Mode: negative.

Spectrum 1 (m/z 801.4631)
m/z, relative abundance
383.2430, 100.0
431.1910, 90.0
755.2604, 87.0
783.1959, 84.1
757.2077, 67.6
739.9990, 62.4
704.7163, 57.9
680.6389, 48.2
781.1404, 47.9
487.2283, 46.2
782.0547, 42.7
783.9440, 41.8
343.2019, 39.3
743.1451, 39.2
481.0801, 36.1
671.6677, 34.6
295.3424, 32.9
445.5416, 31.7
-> Tentative composition C41H69O15-. Much of the strong signal is not assigned to this ion. RT 93.2 min. CE 35.

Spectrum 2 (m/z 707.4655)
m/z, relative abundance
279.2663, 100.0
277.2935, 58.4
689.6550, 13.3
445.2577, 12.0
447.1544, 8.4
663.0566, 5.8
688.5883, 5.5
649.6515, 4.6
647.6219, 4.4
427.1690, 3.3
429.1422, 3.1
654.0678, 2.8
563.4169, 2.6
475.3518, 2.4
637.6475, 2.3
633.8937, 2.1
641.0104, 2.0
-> Tentative composition C40H68O8P-. This scan alone may not settle the call. Much of the strong signal is not assigned to this ion. RT 93.2 min. CE 35.

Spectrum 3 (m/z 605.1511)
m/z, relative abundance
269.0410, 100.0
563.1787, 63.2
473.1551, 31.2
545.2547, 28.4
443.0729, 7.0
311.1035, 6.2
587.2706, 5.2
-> Tentative composition C28H29O15-. This scan alone may not settle the call. Much of the strong signal is not assigned to this ion. RT 93.5 min. CE 35.

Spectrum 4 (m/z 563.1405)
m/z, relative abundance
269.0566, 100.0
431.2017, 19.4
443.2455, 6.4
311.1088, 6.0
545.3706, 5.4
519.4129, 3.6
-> Composition C26H27O14-; not identified further. This scan alone may not settle the call. Much of the strong signal is not assigned to this ion. RT 93.5 min. CE 35.

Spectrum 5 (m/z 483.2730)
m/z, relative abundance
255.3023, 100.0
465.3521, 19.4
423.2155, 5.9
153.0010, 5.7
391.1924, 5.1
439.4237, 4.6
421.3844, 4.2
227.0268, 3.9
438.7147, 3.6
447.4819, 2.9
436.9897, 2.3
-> Tentative composition C22H44O9P-. This scan alone may not settle the call. Much of the strong signal is not assigned to this ion. RT 93.6 min. CE 35.

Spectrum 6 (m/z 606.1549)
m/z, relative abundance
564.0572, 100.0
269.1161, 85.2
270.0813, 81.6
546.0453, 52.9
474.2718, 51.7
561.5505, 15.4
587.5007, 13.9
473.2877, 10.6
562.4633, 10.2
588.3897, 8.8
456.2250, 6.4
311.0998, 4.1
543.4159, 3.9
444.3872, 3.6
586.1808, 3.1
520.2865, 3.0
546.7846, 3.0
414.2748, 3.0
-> Tentative composition C28H29O15-. What was isolated is the M+1 isotope of that ion. RT 93.7 min. CE 35.

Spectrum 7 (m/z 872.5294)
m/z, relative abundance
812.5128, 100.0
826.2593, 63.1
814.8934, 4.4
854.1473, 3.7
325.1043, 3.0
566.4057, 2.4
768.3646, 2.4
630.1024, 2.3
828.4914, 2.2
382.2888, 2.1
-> Tentative composition C45H79NO13P-. RT 93.8 min. CE 35.

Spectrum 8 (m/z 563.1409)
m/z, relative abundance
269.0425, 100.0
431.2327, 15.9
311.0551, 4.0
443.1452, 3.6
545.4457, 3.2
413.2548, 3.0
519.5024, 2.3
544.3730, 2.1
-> Tentative composition C26H27O14-. Much of the strong signal is not assigned to this ion. RT 94.2 min. CE 35.

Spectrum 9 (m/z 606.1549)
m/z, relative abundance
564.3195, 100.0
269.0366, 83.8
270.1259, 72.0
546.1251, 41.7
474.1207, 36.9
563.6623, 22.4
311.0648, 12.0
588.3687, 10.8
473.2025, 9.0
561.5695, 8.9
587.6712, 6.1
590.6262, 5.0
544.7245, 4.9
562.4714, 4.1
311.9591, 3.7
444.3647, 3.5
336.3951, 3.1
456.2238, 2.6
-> Tentative composition C28H29O15-. What was isolated is the M+1 isotope of that ion. RT 94.3 min. CE 35.

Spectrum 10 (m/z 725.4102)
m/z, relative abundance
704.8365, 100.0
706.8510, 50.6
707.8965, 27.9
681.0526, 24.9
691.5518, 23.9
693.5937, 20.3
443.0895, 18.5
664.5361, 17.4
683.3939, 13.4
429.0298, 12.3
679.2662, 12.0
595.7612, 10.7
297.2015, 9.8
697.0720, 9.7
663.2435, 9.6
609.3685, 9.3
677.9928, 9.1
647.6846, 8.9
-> Tentative composition C38H61O13-. This scan alone may not settle the call. Much of the strong signal is not assigned to this ion. RT 94.4 min. CE 35.

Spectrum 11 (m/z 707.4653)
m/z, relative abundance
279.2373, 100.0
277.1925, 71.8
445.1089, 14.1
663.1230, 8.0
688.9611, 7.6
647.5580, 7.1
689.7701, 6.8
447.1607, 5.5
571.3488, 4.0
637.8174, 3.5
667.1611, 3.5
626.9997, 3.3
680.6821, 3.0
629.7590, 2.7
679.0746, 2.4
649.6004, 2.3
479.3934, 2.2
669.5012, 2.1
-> Tentative composition C40H68O8P-. Much of the strong signal is not assigned to this ion. RT 94.5 min. CE 35.

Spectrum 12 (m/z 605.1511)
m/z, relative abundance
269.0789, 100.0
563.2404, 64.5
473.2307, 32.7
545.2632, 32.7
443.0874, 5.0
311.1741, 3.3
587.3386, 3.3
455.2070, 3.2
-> Tentative composition C28H29O15-. This scan alone may not settle the call. Much of the strong signal is not assigned to this ion. RT 94.8 min. CE 35.

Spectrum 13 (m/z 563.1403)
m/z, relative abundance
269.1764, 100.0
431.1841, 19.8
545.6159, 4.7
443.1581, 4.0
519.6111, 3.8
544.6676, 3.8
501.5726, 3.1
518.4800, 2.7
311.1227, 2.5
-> Tentative composition C26H27O14-. The spectrum may be mixed. RT 94.9 min. CE 35.

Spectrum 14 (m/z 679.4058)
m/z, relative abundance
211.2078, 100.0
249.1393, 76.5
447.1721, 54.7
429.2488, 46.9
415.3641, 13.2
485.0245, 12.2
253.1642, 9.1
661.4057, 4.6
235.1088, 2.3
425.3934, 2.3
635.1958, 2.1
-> Tentative composition C37H59O11-. This ion alone may not settle the call. RT 94.9 min. CE 35.

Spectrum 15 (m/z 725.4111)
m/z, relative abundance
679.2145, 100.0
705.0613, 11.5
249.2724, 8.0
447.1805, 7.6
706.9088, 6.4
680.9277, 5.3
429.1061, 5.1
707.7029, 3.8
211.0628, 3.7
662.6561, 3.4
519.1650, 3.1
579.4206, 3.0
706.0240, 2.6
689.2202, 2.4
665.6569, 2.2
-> Tentative composition C38H61O13-. This scan alone may not settle the call. Much of the strong signal is not assigned to this ion. RT 95.1 min. CE 35.

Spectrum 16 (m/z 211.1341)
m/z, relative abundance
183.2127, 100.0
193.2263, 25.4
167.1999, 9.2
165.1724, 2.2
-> Tentative composition C12H19O3-. This scan alone may not settle the call. Much of the strong signal is not assigned to this ion. RT 95.2 min. CE 35.

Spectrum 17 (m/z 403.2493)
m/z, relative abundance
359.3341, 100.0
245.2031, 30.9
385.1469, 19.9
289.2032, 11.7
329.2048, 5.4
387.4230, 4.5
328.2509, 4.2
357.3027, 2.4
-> Tentative composition C24H35O5-. This scan alone may not settle the call. Much of the strong signal is not assigned to this ion. RT 95.3 min. CE 35.

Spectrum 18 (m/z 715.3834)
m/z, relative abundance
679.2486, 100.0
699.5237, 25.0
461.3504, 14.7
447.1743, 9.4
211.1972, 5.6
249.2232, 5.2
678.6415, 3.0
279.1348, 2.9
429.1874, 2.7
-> Tentative composition C37H60ClO11-. This ion alone may not settle the call. Much of the strong signal is not assigned to this ion. RT 95.3 min. CE 35.

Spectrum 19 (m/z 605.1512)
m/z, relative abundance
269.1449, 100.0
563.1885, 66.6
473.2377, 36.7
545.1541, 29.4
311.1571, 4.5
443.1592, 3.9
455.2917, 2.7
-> Tentative composition C28H29O15-. This scan alone may not settle the call. Much of the strong signal is not assigned to this ion. RT 95.4 min. CE 35.

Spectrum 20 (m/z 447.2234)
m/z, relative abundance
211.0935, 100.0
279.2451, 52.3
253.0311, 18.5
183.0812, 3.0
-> Composition C21H35O10-; not identified further. This scan alone may not settle the call. Much of the strong signal is not assigned to this ion. RT 95.4 min. CE 35.

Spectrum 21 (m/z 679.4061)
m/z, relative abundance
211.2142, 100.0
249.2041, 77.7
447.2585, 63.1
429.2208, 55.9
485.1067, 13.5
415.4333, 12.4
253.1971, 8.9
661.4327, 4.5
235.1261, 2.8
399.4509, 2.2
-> Tentative composition C37H59O11-. This scan alone may not settle the call. Much of the strong signal is not assigned to this ion. RT 95.5 min. CE 35.

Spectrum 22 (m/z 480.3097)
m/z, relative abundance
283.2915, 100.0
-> Tentative composition C23H47NO7P-. This scan alone may not settle the call. The spectrum may be mixed. RT 95.6 min. CE 35.

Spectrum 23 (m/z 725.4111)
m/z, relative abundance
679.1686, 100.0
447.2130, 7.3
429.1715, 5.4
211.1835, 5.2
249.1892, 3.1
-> Tentative composition C38H61O13-. This scan alone may not settle the call. Much of the strong signal is not assigned to this ion. RT 95.6 min. CE 35.

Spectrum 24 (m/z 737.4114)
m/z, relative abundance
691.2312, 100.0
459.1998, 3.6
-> Tentative composition C39H61O13-. This ion alone may not settle the call. Much of the strong signal is not assigned to this ion. RT 95.7 min. CE 35.

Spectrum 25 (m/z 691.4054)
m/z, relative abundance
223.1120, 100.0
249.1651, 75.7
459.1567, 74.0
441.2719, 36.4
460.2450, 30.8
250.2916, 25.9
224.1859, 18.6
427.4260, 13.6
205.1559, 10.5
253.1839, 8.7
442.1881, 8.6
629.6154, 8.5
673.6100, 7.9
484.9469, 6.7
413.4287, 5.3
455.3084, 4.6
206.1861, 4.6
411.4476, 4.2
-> Tentative composition C38H59O11-. This scan alone may not settle the call. RT 95.9 min. CE 35.
Annotated peaks: m/z 223.1120 C16H15O-; m/z 249.1651 C19H21-; m/z 441.2719 C20H41O10-; m/z 460.2450 C26H36O7-•

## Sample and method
Listed for the study as a whole: Petroselinum crispum, blank sample
Instrument: LTQ-FT (Thermo Fisher Scientific)
Sample metadata: treatment: greenhouse grown; tissue: shoot; organism: Petroselinum crispum
Data set: LC-MS analysis of parsley
